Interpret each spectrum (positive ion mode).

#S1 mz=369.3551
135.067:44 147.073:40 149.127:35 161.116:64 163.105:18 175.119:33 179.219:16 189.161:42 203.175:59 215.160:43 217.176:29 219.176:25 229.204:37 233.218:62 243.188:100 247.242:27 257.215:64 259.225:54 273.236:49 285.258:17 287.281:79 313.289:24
Composition C27H45+; not identified further. This scan alone may not settle the call. Some main peaks are unassigned, so the spectrum may be mixed. tR 4396 s.

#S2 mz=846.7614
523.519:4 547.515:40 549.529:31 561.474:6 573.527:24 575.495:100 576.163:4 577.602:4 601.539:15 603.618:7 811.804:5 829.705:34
Ion formula probably C53H100NO6+. Likely class: Glycerolipids. tR 4423 s.
Peak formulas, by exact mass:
m/z 575.495 C36H65NO4+•
m/z 549.529 C36H69O3+
m/z 547.515 C36H67O3+

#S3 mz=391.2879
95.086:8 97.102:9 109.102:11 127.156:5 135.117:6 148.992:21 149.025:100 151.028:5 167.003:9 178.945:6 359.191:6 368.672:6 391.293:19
Ion C24H39O4+, likely [M+H]+ of C24H38O4; structure open. Likely class: Benzene and substituted derivatives. tR 4423 s.
Ranked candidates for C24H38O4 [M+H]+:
Diisooctyl phthalate, CC(C)CCCCCOC(=O)c1ccccc1C(=O)OCCCCCC(C)C, p=0.06
Dioctyl Phthalate, CCCCCCCCOC(=O)c1ccccc1C(=O)OCCCCCCCC, p=0.05
Di-n-2-propylpentylphthalate, CCCC(CCC)COC(=O)c1ccccc1C(=O)OCC(CCC)CCC, p=0.05
not listed, p=0.84
Peak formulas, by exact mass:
m/z 149.025 C8H5O3+
m/z 135.117 C10H15+
m/z 109.102 C8H13+
m/z 97.102 C7H13+
m/z 95.086 C7H11+

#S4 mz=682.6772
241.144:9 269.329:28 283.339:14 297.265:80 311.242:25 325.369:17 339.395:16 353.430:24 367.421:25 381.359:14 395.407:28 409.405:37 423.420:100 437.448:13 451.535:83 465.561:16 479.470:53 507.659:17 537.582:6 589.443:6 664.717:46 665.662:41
Ion formula probably C43H88NO4+. tR 4455 s.

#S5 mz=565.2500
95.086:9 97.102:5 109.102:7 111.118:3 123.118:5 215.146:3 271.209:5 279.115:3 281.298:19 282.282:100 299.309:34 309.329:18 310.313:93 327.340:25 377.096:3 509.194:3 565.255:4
Small ions: 109.102 C8H13+, 95.086 C7H11+. tR 4456 s.

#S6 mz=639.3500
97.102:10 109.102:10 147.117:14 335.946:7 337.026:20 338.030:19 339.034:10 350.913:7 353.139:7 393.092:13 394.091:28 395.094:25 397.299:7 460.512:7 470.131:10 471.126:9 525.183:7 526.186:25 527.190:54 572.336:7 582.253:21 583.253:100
Small ions: 109.102 C8H13+, 97.102 C7H13+. tR 4509 s.

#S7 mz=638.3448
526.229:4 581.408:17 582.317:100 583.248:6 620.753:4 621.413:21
Formula candidates: C29H52NO14+ (48% of fragment height). tR 4513 s.

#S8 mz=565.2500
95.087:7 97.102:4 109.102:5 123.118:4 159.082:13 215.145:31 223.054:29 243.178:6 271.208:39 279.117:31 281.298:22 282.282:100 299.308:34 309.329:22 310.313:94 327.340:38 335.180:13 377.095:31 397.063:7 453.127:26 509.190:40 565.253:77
Small ions: 109.102 C8H13+, 95.087 C7H11+. tR 4547 s.

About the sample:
Source: Mus musculus
Acquired on: LTQ Orbitrap Velos
Preparation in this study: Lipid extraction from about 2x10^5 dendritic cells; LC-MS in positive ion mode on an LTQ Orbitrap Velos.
Sample metadata: material: dendritic cells; time: 12 h; treatment: mock inoculum; method: lipidomics, positive mode, LTQ Orbitrap Velos
Project: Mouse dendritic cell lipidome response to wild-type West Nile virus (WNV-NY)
